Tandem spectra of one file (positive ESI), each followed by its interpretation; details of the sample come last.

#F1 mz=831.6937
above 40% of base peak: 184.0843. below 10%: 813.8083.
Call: Ion C47H96N2O7P+, likely [M+H]+ of C47H95N2O7P; structure open. This scan alone may not settle the call. (p = 0.77). It comes off at 22.6 min.
Peak formulas, by exact mass: 184.0843 = C8H12N2O3+•

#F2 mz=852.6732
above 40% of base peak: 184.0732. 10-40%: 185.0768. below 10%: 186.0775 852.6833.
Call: Likely the lipid PC O-42:5 (C50H92NO7P, [M+H]+). What was isolated is the M+2 isotope of that ion. (p = 0.75). It comes off at 23.0 min.

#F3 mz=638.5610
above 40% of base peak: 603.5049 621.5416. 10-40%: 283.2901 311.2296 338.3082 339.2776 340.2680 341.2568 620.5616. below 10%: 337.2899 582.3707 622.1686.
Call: Tentative composition C39H74NO5+. What was isolated is the M+2 isotope of that ion. It comes off at 22.6 min.

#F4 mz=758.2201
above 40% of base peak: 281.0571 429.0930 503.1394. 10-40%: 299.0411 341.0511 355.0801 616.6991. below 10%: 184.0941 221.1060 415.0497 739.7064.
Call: Likely siloxane background ion. This scan alone may not settle the call. (p = 0.93). It comes off at 22.8 min.

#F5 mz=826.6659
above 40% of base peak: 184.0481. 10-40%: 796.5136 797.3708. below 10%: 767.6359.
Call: Tentative composition C48H93NO7P+. This scan alone may not settle the call. It comes off at 23.2 min.

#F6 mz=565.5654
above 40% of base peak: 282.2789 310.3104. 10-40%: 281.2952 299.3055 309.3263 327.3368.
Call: Likely N-[2-(hexadecanoylamino)ethyl]octadecanamide, CCCCCCCCCCCCCCCCCC(=O)NCCNC(=O)CCCCCCCCCCCCCCC or a close isomer (C36H72N2O2, [M+H]+). Likely class: Fatty Acyls. (p = 0.73). It comes off at 22.9 min.
Structure candidates for C36H72N2O2 [M+H]+, most likely first: N-[2-(hexadecanoylamino)ethyl]octadecanamide, CCCCCCCCCCCCCCCCCC(=O)NCCNC(=O)CCCCCCCCCCCCCCC: 0.73 | something else: 0.27
Peak formulas, by exact mass: 327.3368 = C20H43N2O+ | 310.3104 = C20H40NO+ | 309.3263 = C20H41N2+ | 299.3055 = C18H39N2O+ | 282.2789 = C18H36NO+ | 281.2952 = C18H37N2+

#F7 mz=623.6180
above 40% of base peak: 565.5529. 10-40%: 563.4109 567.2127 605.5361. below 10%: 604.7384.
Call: Likely inorganic or metal-containing ion. This scan alone may not settle the call. (p = 0.78). It comes off at 22.9 min.

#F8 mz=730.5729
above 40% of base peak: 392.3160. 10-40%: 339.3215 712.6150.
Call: Tentative composition C41H81NO7P+. This scan alone may not settle the call. (p = 0.70). It comes off at 23.0 min.
Peak formulas, by exact mass: 392.3160 = C24H42NO3+

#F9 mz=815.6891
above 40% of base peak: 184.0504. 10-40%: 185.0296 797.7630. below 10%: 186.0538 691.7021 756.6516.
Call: Tentative composition C47H94N2O6P+. What was isolated is the M+2 isotope of that ion. It comes off at 23.1 min.

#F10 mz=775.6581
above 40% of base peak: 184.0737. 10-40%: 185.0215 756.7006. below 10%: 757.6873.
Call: Tentative composition C44H90N2O6P+. What was isolated is the M+2 isotope of that ion. (p = 0.54). It comes off at 22.7 min.

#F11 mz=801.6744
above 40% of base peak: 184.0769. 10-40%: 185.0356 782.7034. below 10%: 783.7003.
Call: Tentative composition C46H92N2O6P+. What was isolated is the M+2 isotope of that ion. It comes off at 23.0 min.

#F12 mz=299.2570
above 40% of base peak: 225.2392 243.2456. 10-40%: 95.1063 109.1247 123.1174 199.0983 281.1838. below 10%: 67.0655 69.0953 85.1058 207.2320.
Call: Tentative composition C18H35O3+. This scan alone may not settle the call. It comes off at 22.8 min.

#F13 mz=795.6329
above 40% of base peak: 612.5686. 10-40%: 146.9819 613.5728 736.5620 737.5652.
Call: Ion C44H89N2NaO6P+, likely [M+Na]+ of C44H89N2O6P; structure open. Likely class: Sphingolipids. (p = 0.78). It comes off at 22.7 min.
Peak formulas, by exact mass: 736.5620 = C41H80NNaO6P+ (loss of C3H9N) | 146.9819 = C2H5NaO4P+

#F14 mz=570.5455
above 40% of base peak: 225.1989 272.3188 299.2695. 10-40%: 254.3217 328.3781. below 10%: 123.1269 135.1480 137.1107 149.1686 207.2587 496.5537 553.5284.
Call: Tentative composition C35H72NO4+. This scan alone may not settle the call. It comes off at 22.7 min.

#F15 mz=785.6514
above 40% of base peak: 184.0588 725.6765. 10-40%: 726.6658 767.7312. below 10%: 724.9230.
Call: Tentative composition C45H90N2O6P+. This scan alone may not settle the call. It comes off at 22.6 min.

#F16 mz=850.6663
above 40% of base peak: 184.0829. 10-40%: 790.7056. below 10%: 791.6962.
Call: Tentative composition C50H93NO7P+. This scan alone may not settle the call. It comes off at 23.1 min.

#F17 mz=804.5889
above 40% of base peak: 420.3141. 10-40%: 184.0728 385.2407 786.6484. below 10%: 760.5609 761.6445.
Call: Tentative composition C47H83NO7P+. It comes off at 22.9 min.
Peak formulas, by exact mass: 760.5609 = C45H79NO6P+ (loss of C2H4O) | 385.2407 = C27H31NO+• | 184.0728 = C5H15NO4P+

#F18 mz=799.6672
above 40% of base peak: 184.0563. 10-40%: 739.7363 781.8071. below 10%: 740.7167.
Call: Tentative composition C46H92N2O6P+. This scan alone may not settle the call. Much of the strong signal is not assigned to this ion. It comes off at 23.1 min.

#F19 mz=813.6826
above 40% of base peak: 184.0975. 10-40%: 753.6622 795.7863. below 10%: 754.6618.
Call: Ion C47H94N2O6P+, likely [M+H]+ of C47H93N2O6P; structure open. This scan alone may not settle the call. (p = 0.76). It comes off at 23.1 min.
Peak formulas, by exact mass: 753.6622 = C45H90N2O4P+ (loss of C2H4O2) | 184.0975 = C9H14NO3+

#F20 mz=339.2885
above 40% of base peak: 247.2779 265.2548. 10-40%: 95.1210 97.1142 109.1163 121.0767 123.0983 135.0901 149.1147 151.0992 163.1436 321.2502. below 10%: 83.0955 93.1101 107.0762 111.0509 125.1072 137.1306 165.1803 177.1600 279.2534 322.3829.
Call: Ion formula C21H39O3+; adduct and structure open. This scan alone may not settle the call. It comes off at 22.6 min.

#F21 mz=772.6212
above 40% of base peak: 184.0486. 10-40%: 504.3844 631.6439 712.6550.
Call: Tentative composition C44H87NO7P+. Likely class: Glycerophospholipids. This scan alone may not settle the call. (p = 0.76). It comes off at 22.8 min.

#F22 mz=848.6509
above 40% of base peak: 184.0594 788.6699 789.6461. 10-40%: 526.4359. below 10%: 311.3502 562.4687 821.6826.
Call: Lipid PC O-42:6 (C50H90NO7P, [M+H]+); chains and positions are not fixed. This scan alone may not settle the call. (p = 0.91). It comes off at 22.9 min.
Peak formulas, by exact mass: 526.4359 = C31H61NO3P+ | 184.0594 = C8H10NO4+

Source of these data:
MS platform: LTQ Velos ETD
Sample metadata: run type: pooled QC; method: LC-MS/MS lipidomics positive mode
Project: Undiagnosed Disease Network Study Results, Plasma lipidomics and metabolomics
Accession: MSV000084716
